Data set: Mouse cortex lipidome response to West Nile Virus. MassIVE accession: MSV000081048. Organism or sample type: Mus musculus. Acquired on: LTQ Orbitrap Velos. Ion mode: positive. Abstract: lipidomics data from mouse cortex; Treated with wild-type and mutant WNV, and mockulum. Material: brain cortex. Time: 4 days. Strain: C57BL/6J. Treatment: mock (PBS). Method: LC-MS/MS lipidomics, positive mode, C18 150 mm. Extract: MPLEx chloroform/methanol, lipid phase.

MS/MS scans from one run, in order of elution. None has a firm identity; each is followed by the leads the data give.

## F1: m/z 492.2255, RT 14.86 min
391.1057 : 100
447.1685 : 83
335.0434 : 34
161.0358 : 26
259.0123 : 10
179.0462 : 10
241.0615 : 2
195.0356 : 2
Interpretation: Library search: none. Formula candidates: C22H40NO7P2+, score 0.41. Neutral losses: C2H7N to 447.1685.

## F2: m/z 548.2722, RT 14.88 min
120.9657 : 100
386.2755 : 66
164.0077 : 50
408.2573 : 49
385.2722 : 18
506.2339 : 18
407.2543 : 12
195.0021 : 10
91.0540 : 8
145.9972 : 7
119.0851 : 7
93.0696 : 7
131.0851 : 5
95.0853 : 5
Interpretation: Fragments: 195.0021 C3H9NaO6P+, 164.0077 C2H8NNaO4P+, 145.9972 C2H6NNaO3P+, 91.0540 C7H7+. Composition C27H44NNaO7P+; not identified further.

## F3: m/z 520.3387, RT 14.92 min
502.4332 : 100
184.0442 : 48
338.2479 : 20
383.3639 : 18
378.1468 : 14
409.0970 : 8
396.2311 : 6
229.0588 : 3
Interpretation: Tentative composition C26H51NO7P+. This scan alone may not settle the call.

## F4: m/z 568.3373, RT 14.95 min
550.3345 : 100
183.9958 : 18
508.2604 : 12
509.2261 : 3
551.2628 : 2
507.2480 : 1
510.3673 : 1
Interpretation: Composition C30H51NO7P+; not identified further. This scan alone may not settle the call.

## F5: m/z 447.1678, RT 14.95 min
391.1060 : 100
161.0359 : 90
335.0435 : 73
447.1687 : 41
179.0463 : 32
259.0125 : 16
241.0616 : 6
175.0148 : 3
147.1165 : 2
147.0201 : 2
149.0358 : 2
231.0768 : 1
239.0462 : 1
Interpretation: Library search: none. Formula candidates: C20H33O7P2+, score 0.42; C25H29NaO4P+, score 0.08. Neutral losses: C4H8 to 391.1060.

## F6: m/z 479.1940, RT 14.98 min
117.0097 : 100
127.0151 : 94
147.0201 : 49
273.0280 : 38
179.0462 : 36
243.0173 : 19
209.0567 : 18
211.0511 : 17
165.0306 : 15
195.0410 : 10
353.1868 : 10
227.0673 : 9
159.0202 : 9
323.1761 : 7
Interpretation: Fragment formulas: 273.0280 C7H15O7P2+, 147.0201 C5H8O3P+, 127.0151 C2H8O4P+. C21H37O8P2+; most likely C21H36O8P2 as [M+H]+. No structure assigned.
Candidates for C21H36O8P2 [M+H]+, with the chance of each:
COP(=O)(OC)OCC1(CO)COP(Oc2ccc(C(C)(C)C)cc2C(C)(C)C)OC1 (in silico): 13%
other: 87%

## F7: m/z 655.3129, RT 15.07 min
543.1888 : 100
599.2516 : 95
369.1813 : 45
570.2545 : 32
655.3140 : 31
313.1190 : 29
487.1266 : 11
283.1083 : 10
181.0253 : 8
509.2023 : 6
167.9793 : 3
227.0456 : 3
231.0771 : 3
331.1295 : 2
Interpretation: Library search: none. Formula candidates: C40H44N2NaO5+, score 0.26. Neutral losses: C4H8 to 599.2516.

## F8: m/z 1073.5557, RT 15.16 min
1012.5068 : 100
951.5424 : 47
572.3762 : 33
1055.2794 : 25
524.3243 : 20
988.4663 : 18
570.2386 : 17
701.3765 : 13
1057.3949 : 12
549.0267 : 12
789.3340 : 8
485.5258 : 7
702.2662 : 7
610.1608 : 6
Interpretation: Composition C54H88N2NaO14P2+; not identified further. This ion alone may not settle the call.

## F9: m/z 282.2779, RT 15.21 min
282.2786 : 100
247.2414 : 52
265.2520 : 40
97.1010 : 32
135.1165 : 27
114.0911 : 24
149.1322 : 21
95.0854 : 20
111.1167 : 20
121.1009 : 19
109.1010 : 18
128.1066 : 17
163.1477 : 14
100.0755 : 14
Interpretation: Fragments: 265.2520 C18H33O+, 247.2414 C18H31+, 149.1322 C11H17+, 135.1165 C10H15+, 114.0911 C6H12NO+, 97.1010 C7H13+. Tentatively the lipid FA 18:1 amide (C18H35NO, [M+H]+).

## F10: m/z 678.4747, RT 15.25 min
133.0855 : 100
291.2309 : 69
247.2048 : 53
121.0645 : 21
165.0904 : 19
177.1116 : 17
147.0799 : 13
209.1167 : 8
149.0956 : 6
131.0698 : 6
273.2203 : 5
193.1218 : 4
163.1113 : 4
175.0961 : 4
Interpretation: Fragments: 291.2309 C19H31O2+, 247.2048 C17H27O+, 177.1116 C8H17O4+, 165.0904 C10H13O2+, 133.0855 C6H13O3+, 121.0645 C8H9O+. Tentatively CCCCCCCCCc1ccc(OCCOCCOCCOCCOCCOCCOCCOCCOCCOCCO)cc1 or a related isomer (C35H64O11, [M+NH4]+). Class: Phenol ethers.
Candidates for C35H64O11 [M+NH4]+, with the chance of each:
CCCCCCCCCc1ccc(OCCOCCOCCOCCOCCOCCOCCOCCOCCOCCO)cc1: 34%
CC(C)CC(C)CC(C)c1ccc(OCCOCCOCCOCCOCCOCCOCCOCCOCCOCCO)cc1: 6%
CCC(C)CCC(CC)c1ccc(OCCOCCOCCOCCOCCOCCOCCOCCOCCOCCO)cc1: 6%
CCCCCCC(C)(C)c1ccc(OCCOCCOCCOCCOCCOCCOCCOCCOCCOCCO)cc1: 4%
CC(C)CCCCCCc1ccc(OCCOCCOCCOCCOCCOCCOCCOCCOCCOCCO)cc1: 3%
other: 47%

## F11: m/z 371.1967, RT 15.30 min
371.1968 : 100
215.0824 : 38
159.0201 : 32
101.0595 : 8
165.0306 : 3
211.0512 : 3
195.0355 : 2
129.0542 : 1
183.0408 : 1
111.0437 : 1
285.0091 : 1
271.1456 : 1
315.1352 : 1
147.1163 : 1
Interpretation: Reads as metal adduct ion.

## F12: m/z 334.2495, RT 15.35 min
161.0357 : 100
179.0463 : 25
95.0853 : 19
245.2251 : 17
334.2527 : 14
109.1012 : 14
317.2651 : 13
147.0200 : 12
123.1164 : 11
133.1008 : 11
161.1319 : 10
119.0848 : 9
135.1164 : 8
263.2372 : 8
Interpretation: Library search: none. No confident formula. Fragments with one fitting formula: 161.1319 C12H17+, 133.1008 C10H13+, 123.1164 C9H15+, 109.1012 C8H13+, 95.0853 C7H11+.

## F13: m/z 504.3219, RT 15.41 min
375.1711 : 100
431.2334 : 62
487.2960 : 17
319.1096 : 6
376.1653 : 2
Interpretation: Main product ions: 431.2334 C25H36O4P+, 375.1711 C21H28O4P+. Tentative composition C29H47NO4P+.
Candidates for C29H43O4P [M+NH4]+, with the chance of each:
CC(C)(C)c1cc2c(c(C(C)(C)C)c1)OP(=O)(O)Oc1c(cc(C(C)(C)C)cc1C(C)(C)C)C2: 47%
other: 53%

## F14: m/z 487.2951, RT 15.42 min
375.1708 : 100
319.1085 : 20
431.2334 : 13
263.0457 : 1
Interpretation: Fragments: 375.1708 C21H28O4P+, 319.1085 C17H20O4P+. [M+H]+ of C29H43O4P; best candidate, uncertain: CC(C)(C)c1cc2c(c(C(C)(C)C)c1)OP(=O)(O)Oc1c(cc(C(C)(C)C)cc1C(C)(C)C)C2. Class: Organic phosphoric acids and derivatives.
Candidates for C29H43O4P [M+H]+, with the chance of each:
CC(C)(C)c1cc2c(c(C(C)(C)C)c1)OP(=O)(O)Oc1c(cc(C(C)(C)C)cc1C(C)(C)C)C2: 54%
CC(C)(C)c1ccc2c(C(C)(C)C)c1Cc1c(C(C)(C)C)ccc(c1C(C)(C)C)OP(=O)(O)O2: 4%
COP1(=O)Oc2c(cc(C(C)(C)C)cc2C(C)(C)C)-c2cc(C(C)(C)C)cc(C(C)(C)C)c2O1: 4%
CC(C)(C)c1cc2c(c(C(C)(C)C)c1)Cc1c(cc(C(C)(C)C)cc1C(C)(C)C)OP(=O)(O)O2: 4%
other: 34%

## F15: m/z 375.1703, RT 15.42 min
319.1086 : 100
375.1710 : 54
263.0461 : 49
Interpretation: Tentative composition C21H28O4P+. Possibly formed in the source.

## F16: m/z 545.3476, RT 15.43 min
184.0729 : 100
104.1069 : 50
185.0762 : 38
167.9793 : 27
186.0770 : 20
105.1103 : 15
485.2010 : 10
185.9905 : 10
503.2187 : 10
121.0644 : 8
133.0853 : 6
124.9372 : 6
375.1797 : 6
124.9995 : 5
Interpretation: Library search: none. No confident formula. Fragments with one fitting formula: 121.0644 C8H9O+, 104.1069 C5H14NO+.

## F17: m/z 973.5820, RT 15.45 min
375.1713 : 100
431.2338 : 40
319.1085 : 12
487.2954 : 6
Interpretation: Fragment formulas: 431.2338 C25H36O4P+, 375.1713 C21H28O4P+, 319.1085 C17H20O4P+. Tentative composition C58H87O8P2+.
Candidates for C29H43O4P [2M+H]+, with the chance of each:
CC(C)(C)c1cc2c(c(C(C)(C)C)c1)OP(=O)(O)Oc1c(cc(C(C)(C)C)cc1C(C)(C)C)C2: 30%
other: 70%

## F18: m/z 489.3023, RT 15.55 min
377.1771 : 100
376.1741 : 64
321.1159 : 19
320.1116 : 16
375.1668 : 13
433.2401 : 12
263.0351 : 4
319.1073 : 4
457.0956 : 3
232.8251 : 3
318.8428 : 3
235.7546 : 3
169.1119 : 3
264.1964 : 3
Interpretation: Tentative composition C29H44O4P+. What was isolated is the M+2 isotope of that ion.

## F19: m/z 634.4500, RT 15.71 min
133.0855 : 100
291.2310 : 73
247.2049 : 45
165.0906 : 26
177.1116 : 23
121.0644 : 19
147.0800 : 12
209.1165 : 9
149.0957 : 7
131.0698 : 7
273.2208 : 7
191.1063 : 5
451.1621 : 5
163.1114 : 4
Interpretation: Fragment formulas: 291.2310 C19H31O2+, 247.2049 C17H27O+, 177.1116 C8H17O4+, 165.0906 C10H13O2+, 133.0855 C6H13O3+, 121.0644 C8H9O+. [M+NH4]+ of C33H60O10; best candidate, uncertain: Nonoxynol-9, CCCCCCCCCc1ccc(OCCOCCOCCOCCOCCOCCOCCOCCOCCO)cc1.
Candidates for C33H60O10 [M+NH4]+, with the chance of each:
Nonoxynol-9, CCCCCCCCCc1ccc(OCCOCCOCCOCCOCCOCCOCCOCCOCCO)cc1: 66%
CCC(C)CC(C)(CC)c1ccc(OCCOCCOCCOCCOCCOCCOCCOCCOCCO)cc1: 6%
CCC(C)CCC(CC)c1ccc(OCCOCCOCCOCCOCCOCCOCCOCCOCCO)cc1: 5%
CCCCCCC(C)(C)c1ccc(OCCOCCOCCOCCOCCOCCOCCOCCOCCO)cc1: 4%
other: 19%

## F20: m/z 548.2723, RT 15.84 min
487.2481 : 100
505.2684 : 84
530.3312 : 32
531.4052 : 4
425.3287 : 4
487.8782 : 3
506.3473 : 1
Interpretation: Composition C27H44NNaO7P+; not identified further. This scan alone may not settle the call.

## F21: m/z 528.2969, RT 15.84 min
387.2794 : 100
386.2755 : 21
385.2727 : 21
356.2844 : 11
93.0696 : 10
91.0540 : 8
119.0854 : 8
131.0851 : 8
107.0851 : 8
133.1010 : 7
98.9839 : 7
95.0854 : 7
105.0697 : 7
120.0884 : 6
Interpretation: Tentative composition C27H45NO7P+. What was isolated is the M+2 isotope of that ion.

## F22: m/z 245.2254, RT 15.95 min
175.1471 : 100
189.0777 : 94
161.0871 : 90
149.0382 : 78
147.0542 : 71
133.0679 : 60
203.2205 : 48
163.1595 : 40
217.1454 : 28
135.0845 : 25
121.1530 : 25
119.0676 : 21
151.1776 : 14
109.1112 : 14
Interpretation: Composition C18H29+; not identified further. This scan alone may not settle the call. Some main peaks are unassigned, so the spectrum may be mixed.

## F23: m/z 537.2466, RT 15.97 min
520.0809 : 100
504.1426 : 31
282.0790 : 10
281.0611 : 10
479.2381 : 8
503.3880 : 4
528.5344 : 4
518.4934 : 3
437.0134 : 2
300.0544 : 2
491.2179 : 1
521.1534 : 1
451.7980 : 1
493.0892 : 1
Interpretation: Reads as siloxane background ion. This scan alone may not settle the call.

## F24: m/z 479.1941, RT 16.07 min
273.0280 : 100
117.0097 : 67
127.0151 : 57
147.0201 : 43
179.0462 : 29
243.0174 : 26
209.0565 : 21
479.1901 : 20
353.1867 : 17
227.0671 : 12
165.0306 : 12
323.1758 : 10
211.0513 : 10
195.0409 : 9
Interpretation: Main product ions: 273.0280 C7H15O7P2+, 127.0151 C2H8O4P+. C21H37O8P2+; most likely C21H36O8P2 as [M+H]+. No structure assigned.
Candidates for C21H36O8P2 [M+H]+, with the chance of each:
COP(=O)(OC)OCC1(CO)COP(Oc2ccc(C(C)(C)C)cc2C(C)(C)C)OC1 (in silico): 13%
other: 87%

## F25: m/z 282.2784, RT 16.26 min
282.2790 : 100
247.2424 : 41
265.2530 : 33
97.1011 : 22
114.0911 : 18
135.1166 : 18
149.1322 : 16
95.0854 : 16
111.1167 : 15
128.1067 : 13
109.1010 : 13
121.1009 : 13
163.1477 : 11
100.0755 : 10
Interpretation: Assigned ions: 265.2530 C18H33O+, 247.2424 C18H31+, 149.1322 C11H17+, 135.1166 C10H15+, 114.0911 C6H12NO+, 97.1011 C7H13+. Tentatively the lipid FA 18:1 amide (C18H35NO, [M+H]+).

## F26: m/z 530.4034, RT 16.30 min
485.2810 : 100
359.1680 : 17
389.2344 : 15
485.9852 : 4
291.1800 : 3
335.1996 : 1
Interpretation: Tentative composition C29H56NO7+. This scan alone may not settle the call. Some main peaks are unassigned, so the spectrum may be mixed.

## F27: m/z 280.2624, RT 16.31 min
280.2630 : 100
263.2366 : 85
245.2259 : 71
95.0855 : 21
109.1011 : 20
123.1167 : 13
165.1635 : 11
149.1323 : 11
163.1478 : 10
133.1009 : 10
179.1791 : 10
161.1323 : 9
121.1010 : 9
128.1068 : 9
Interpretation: Assigned ions: 263.2366 C18H31O+, 245.2259 C18H29+. Tentatively the lipid FA 18:2 amide (C18H33NO, [M+H]+).

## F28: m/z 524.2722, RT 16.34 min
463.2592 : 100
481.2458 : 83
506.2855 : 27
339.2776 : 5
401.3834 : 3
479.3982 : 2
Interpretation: Tentative composition C29H38N3O6+. This scan alone may not settle the call.

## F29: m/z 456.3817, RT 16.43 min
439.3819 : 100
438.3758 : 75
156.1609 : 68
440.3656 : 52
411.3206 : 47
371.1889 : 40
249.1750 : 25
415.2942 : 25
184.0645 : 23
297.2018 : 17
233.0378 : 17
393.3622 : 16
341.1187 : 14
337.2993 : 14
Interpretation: Tentative composition C30H50NO2+.
